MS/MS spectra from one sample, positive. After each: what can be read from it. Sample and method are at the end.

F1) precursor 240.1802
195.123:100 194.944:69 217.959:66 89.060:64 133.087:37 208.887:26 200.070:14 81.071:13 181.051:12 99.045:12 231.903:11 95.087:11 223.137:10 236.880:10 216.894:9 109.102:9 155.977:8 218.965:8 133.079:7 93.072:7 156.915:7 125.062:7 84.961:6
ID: [M+NH4]+ of C10H22O5; a weak lead is 3,6,9,12-Tetraoxatetradecan-1-ol, CCOCCOCCOCCOCCO or something close to it. Much of the strong signal is not assigned to this ion. RT = 35 s

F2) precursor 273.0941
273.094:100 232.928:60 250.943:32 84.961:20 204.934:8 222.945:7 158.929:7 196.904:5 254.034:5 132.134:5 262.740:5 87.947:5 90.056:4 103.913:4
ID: Likely inorganic or metal-containing ion. RT = 127 s

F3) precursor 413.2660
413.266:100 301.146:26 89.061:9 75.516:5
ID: The ion is C24H38NaO4+. This scan alone may not settle the call. RT = 148 s

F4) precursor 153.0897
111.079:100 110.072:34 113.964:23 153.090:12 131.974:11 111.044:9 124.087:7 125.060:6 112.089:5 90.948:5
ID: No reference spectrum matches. No confident formula. Losses from the precursor: C2H2O to 111.079. By mass alone: 124.087 C6H10N3+, 111.044 C6H7O2+, 110.072 C5H8N3+. Often a marker: 110.072 (histidine immonium); isomers are possible. RT = 253 s

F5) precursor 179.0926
137.082:100[C6H9N4+ (loss of C2H2O)] 95.061:20[C5H7N2+ (loss of C3H4N2O)] 179.093:19[C8H11N4O+ precursor] 119.049:10 138.086:7 147.044:6 120.056:4[C6H6N3+ (loss of C2H5NO)]
ID: Ion formula probably C8H11N4O+. RT = 263 s

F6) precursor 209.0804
84.960:100 149.060:72[C9H9O2+ (loss of C2H4O2)] 177.055:49[C10H9O3+ (loss of CH4O)] 209.083:45[C11H13O4+ precursor] 143.997:43 97.993:35 121.066:30 191.073:24 123.082:23[C8H11O+ (loss of C3H2O3)] 168.078:23[C9H12O3+•] 116.003:22 105.035:22[C7H5O+ (loss of C4H8O3)] 121.103:22[C9H13+ (loss of C2O4)] 102.972:21 151.113:20 93.071:17[C7H9+ (loss of C4H4O4)] 109.102:16[C8H13+ (loss of C3O4)] 145.029:14[C9H5O2+ (loss of C2H8O2)] 107.087:12[C8H11+ (loss of C3H2O4)] 95.087:12[C7H11+ (loss of C4H2O4)] 169.051:12[C8H9O4+ (loss of C3H4)] 133.102:11 99.045:11[C5H7O2+ (loss of C6H6O2)] 167.071:10[C9H11O3+ (loss of C2H2O)] 125.061:10 150.067:10 83.050:9[C5H7O+ (loss of C6H6O3)] 109.066:9[C7H9O+ (loss of C4H4O3)]
ID: C11H13O4+; most likely C11H12O4 as [M+H]+. No structure assigned. This scan alone may not settle the call. RT = 265 s

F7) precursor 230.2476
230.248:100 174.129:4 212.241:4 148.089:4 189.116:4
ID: Ion formula probably C14H32NO+. RT = 268 s

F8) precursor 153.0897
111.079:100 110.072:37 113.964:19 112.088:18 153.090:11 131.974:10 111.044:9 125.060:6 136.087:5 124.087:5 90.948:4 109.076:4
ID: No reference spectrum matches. No confident formula. Losses from the precursor: C2H2O to 111.079. By mass alone: 136.087 C7H10N3+, 124.087 C6H10N3+, 111.044 C6H7O2+, 110.072 C5H8N3+. Often a marker: 110.072 (histidine immonium); isomers are possible. RT = 285 s

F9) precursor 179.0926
137.082:100[C6H9N4+ (loss of C2H2O)] 119.049:23 95.061:21[C5H7N2+ (loss of C3H4N2O)] 179.093:17[C8H11N4O+ precursor] 147.044:13[C7H5N3O+•] 138.087:7 91.055:7 120.055:6 110.073:5 161.059:5 135.081:5 121.066:4 97.993:4 155.977:4
ID: Ion formula probably C8H11N4O+. RT = 289 s

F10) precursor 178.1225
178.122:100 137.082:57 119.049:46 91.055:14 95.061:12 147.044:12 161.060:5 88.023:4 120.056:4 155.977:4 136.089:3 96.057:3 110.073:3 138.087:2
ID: The ion is C11H16NO+. This scan alone may not settle the call. RT = 294 s

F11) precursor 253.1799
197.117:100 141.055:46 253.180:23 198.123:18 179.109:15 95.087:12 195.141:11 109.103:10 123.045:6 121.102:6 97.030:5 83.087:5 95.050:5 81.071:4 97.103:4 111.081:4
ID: C15H25O3+; most likely C15H24O3 as [M+H]+. No structure assigned. RT = 302 s

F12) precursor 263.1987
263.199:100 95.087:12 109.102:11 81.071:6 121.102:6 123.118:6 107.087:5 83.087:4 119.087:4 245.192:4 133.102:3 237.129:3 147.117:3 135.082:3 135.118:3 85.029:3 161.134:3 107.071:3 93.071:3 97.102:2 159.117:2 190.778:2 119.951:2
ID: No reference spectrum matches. No confident formula. By mass alone: 123.118 C9H15+, 109.102 C8H13+, 107.071 C4H11O3+, 97.102 C7H13+, 85.029 C4H5O2+, 81.071 C6H9+. RT = 317 s

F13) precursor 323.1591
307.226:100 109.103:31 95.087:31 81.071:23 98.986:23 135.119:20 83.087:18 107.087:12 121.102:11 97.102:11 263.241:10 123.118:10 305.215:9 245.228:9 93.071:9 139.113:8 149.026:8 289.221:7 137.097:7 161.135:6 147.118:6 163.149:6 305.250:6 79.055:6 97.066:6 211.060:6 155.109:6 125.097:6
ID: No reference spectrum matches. No confident formula. By mass alone: 137.097 C9H13O+, 125.097 C8H13O+, 123.118 C9H15+, 121.102 C9H13+, 107.087 C8H11+, 97.066 C6H9O+, 83.087 C6H11+, 79.055 C6H7+. RT = 321 s

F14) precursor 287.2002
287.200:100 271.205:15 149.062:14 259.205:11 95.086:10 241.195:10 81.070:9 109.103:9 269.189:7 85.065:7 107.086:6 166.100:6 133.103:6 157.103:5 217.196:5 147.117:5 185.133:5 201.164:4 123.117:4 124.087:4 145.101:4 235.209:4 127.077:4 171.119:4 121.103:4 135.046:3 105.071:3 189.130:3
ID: The ion is C19H27O2+. Another ion of the same compound would help confirm this. RT = 322 s

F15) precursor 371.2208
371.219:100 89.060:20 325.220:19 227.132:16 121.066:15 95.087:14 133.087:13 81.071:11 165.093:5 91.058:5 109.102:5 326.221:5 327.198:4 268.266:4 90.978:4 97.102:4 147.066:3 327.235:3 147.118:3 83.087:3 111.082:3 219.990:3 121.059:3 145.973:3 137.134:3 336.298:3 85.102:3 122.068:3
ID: Ion formula probably C21H32NaO4+. This scan alone may not settle the call. RT = 327 s

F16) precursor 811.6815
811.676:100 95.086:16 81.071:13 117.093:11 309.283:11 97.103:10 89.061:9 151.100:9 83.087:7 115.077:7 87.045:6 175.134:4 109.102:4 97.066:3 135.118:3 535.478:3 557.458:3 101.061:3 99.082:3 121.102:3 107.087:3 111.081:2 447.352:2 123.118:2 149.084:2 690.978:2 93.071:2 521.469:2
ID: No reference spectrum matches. No confident formula. By mass alone: 135.118 C10H15+, 123.118 C9H15+, 121.102 C9H13+, 111.081 C7H11O+, 109.102 C8H13+, 107.087 C8H11+, 101.061 C5H9O2+, 99.082 C6H11O+, 97.066 C6H9O+, 95.086 C7H11+, 87.045 C4H7O2+, 81.071 C6H9+. RT = 365 s

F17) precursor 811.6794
811.677:100[C50H92NaO6+ precursor] 309.284:11 95.086:11[C7H11+] 81.070:9[C6H9+] 557.451:9 121.101:7[C9H13+] 117.091:7[C6H13O2+] 83.086:6[C6H11+] 97.102:6[C7H13+] 89.061:6 135.118:5[C10H15+] 115.077:5[C6H11O2+] 535.481:5 123.118:5 109.103:4[C8H13+] 87.045:4[C4H7O2+] 569.466:4 558.468:4[C36H62O4+•] 93.071:4[C7H9+] 85.102:3[C6H13+] 175.134:3[C9H19O3+] 111.081:3[C7H11O+] 133.087:2 549.498:2 555.445:2 233.177:2 219.213:2 536.479:2
ID: The ion is C50H92NaO6+. Class: Glycerolipids. Another ion of the same compound would help confirm this. RT = 448 s

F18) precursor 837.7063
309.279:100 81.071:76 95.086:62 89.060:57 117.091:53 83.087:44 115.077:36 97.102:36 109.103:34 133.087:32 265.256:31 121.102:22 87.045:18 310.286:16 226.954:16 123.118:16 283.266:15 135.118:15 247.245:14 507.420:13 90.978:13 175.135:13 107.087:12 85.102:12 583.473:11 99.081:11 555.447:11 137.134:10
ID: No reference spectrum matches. No confident formula. By mass alone: 137.134 C10H17+, 135.118 C10H15+, 121.102 C9H13+, 99.081 C6H11O+, 95.086 C7H11+, 89.060 C4H9O2+, 87.045 C4H7O2+, 85.102 C6H13+, 81.071 C6H9+. Often a marker: 89.060 (polyethylene glycol unit); isomers are possible. RT = 458 s

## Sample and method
Listed for the study as a whole: Homo sapiens, environmental samples
MS platform: Orbitrap (Q-Exactive)
Preparation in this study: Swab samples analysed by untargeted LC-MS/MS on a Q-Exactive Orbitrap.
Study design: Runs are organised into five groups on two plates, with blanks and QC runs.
Sample metadata: material: swab
MassIVE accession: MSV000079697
